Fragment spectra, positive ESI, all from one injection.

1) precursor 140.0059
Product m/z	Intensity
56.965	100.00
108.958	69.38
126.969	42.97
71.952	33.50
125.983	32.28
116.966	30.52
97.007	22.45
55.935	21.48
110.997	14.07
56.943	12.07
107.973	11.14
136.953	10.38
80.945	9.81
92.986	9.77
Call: Likely inorganic or metal-containing ion. RT = 3.9 min

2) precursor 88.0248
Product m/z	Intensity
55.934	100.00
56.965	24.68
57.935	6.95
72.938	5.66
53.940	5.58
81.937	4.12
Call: Likely inorganic or metal-containing ion. RT = 2.8 min

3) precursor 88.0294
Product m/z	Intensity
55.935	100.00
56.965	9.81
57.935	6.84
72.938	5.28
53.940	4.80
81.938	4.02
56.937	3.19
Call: Likely inorganic or metal-containing ion. This scan alone may not settle the call. RT = 0.5 min

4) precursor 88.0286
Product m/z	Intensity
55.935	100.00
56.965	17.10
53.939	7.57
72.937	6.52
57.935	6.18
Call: Likely inorganic or metal-containing ion. RT = 1.2 min

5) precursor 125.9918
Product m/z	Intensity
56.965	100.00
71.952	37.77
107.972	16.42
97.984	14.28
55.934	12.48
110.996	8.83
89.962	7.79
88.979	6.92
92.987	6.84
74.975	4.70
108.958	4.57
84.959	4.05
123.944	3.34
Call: Likely inorganic or metal-containing ion. RT = 1.1 min

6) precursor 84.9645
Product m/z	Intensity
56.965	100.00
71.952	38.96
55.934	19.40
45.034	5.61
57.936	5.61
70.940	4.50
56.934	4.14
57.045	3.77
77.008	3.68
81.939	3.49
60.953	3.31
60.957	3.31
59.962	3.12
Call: Likely inorganic or metal-containing ion. RT = 1.6 min

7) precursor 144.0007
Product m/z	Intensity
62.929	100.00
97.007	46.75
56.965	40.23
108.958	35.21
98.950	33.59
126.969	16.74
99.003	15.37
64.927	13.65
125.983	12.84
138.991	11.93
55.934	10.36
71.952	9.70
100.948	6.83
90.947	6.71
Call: Likely inorganic or metal-containing ion. RT = 1.3 min

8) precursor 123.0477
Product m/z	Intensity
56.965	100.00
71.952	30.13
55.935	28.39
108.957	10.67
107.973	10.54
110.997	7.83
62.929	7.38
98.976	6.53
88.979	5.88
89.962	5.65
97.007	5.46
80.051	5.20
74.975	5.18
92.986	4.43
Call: Likely calcium adduct ion: CaC6H11+. RT = 3.9 min

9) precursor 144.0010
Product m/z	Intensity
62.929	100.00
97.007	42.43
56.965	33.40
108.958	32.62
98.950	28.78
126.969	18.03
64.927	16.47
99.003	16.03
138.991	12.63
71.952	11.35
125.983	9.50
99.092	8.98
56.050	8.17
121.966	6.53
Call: Likely inorganic or metal-containing ion. RT = 1.0 min

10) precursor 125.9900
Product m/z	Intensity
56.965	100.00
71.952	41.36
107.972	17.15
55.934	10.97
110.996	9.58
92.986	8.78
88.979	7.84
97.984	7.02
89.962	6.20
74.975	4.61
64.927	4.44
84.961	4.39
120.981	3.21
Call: Likely inorganic or metal-containing ion. RT = 2.2 min

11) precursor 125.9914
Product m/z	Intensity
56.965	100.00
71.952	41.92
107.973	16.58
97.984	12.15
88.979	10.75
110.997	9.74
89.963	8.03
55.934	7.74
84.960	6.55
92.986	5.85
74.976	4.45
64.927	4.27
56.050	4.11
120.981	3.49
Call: Likely inorganic or metal-containing ion. RT = 3.2 min

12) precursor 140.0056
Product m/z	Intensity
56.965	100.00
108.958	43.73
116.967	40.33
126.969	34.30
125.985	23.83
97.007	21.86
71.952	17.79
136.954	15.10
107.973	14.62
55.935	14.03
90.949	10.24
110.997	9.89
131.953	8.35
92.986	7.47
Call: Likely inorganic or metal-containing ion. RT = 3.9 min

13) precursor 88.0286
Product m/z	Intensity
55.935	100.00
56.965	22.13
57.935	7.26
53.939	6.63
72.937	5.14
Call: Likely inorganic or metal-containing ion. RT = 0.7 min

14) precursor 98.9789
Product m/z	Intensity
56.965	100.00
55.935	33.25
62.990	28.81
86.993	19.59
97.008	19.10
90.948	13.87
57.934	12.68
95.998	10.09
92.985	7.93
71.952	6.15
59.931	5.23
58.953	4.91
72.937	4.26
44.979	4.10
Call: Likely inorganic or metal-containing ion. RT = 3.8 min

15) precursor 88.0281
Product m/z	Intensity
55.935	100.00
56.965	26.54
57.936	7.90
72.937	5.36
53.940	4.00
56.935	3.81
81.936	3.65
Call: Likely inorganic or metal-containing ion. RT = 3.4 min

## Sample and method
Source: Psiadia dentata
Sample metadata: material: leaves; method: MS/MS collision energy 40 eV, positive mode
Dataset: LC-MS/MS analysis of Psiadia dentata from Reunion Island
